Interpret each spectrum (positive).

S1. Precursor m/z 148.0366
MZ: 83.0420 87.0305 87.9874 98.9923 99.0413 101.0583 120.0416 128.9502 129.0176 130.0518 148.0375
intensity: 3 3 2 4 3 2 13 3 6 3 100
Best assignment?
Best ion formula, uncertain: C6H7NNaO2+. Estimated probability 0.62. Eluted at 34 s.
Peaks:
120.0416 C5H7NNaO+ (loss of CO)
148.0375 C6H7NNaO2+ (precursor)
Chance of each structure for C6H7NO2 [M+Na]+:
N-Ethylmaleimide, CCN1C(=O)C=CC1=O, p=0.42
none of these, p=0.58

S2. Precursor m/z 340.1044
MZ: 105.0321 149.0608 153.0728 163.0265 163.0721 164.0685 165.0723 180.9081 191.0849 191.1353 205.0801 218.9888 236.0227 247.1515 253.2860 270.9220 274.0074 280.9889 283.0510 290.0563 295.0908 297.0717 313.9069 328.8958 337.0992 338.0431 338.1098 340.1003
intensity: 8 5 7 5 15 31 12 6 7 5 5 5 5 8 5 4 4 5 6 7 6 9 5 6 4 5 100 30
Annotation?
Best ion formula, uncertain: C15H18NO8+. This scan alone may not settle the call. Much of the strong signal is not assigned to this ion. Eluted at 118 s.

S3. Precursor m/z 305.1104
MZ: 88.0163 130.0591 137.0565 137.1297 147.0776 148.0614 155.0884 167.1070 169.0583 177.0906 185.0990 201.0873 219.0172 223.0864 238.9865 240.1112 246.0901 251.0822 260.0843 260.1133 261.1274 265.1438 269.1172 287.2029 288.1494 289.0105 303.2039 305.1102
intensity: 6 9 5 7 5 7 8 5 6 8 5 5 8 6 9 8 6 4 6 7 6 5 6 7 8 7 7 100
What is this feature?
The ion is C13H18N2NaO5+. This ion alone may not settle the call. Eluted at 153 s.

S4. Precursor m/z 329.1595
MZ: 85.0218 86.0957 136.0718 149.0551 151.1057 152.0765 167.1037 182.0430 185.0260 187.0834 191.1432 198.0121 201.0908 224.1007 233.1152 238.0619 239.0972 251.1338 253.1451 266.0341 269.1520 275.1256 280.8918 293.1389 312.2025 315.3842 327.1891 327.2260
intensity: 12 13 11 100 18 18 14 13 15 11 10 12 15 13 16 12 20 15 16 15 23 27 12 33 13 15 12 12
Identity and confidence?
Losses from the precursor: 2 H2O to 293.1389, 3 H2O to 275.1256. Small ions: 151.1057 C5H15N2O3+, 86.0957 C5H12N+. Eluted at 160 s.

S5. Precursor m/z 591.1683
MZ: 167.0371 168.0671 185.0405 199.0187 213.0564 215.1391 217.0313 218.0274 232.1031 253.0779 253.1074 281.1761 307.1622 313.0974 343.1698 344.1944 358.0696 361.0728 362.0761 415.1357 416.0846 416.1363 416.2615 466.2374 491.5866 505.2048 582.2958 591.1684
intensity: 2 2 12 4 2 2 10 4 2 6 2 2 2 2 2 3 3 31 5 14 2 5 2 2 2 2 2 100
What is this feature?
Best ion formula, uncertain: C26H32NaO14+. Estimated probability 0.80. Eluted at 186 s.
Peaks:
185.0405 C6H10NaO5+
215.1391 C13H20NaO+
253.1074 C13H17O5+
281.1761 C16H25O4+
307.1622 C19H24NaO2+
415.1357 C20H24NaO8+
591.1684 C26H32NaO14+ (precursor)

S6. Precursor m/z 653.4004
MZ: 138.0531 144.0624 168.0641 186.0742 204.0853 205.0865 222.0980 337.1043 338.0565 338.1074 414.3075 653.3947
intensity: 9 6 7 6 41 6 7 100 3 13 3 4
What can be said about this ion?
C34H57N2O10+; most likely C34H56N2O10 as [M+H]+. No structure assigned. Likely class: Steroids and steroid derivatives. Estimated probability 0.88. Eluted at 188 s.
Peaks:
138.0531 C7H8NO2+
168.0641 C8H10NO3+
186.0742 C8H12NO4+
204.0853 C8H14NO5+
222.0980 C8H16NO6+
653.3947 C34H57N2O10+ (precursor)
Chance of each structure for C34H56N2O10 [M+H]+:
CC(=O)NC1C(OC2CC3CC(O)CCC3(C)C3CCC4(C)C(C(C)CCC(=O)NCC(=O)O)CCC4C23)OC(CO)C(O)C1O, p=0.30
CC(=O)NC1C(OC2CCC3(C)C(C2)CC(O)C2C3CCC3(C)C(C(C)CCC(=O)NCC(=O)O)CCC23)OC(CO)C(O)C1O, p=0.23
CC(=O)NC1C(OC2CCC3(C)C(CCC4C3CC(O)C3(C)C(C(C)CCC(=O)NCC(=O)O)CCC43)C2)OC(CO)C(O)C1O, p=0.08
none of these, p=0.39

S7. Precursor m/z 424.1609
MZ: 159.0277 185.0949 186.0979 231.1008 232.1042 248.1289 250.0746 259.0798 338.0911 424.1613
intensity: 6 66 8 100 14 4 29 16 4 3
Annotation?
Tentatively Naproxen Glucuronide, COc1ccc2cc(C(C)C(=O)OC3OC(C(=O)O)C(O)C(O)C3O)ccc2c1 or a related isomer (C20H22O9, [M+NH4]+). Likely class: Organooxygen compounds. Estimated probability 0.70. Eluted at 191 s.
Peaks:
159.0277 C6H7O5+
185.0949 C13H13O+
231.1008 C14H15O3+
259.0798 C11H15O7+
424.1613 C20H26NO9+ (precursor)
Chance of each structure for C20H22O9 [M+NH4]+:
Naproxen Glucuronide, COc1ccc2cc(C(C)C(=O)OC3OC(C(=O)O)C(O)C(O)C3O)ccc2c1, p=0.70
none of these, p=0.30

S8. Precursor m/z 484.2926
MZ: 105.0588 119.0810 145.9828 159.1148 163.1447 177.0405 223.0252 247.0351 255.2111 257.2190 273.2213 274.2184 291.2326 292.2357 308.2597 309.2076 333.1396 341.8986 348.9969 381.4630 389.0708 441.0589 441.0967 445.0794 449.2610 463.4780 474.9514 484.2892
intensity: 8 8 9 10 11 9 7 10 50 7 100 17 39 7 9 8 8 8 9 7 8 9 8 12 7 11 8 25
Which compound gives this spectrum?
Best ion formula, uncertain: C25H42NO8+. Estimated probability 0.66. Eluted at 207 s.
Peaks:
159.1148 C12H15+
255.2111 C19H27+
273.2213 C19H29O+
291.2326 C19H31O2+
308.2597 C19H34NO2+
309.2076 C18H29O4+
484.2892 C25H42NO8+ (precursor)
Chance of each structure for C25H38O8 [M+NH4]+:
Androsterone glucuronide, CC12CCC3C(CCC4CC(OC5OC(C(=O)O)C(O)C(O)C5O)CCC43C)C1CCC2=O, p=0.12
CC12CCC3C(CCC4CC(OC(=O)C5OC(O)C(O)C(O)C5O)CCC43C)C1CCC2=O, p=0.05
none of these, p=0.83

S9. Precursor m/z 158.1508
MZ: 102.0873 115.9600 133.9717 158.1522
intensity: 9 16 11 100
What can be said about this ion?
Reads as inorganic or metal-containing ion. This scan alone may not settle the call. Estimated probability 0.78. Eluted at 347 s.

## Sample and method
Organism or sample type: Homo sapiens
MS platform: maXis
This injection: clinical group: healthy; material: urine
Title: DrugMetabolism
Tags: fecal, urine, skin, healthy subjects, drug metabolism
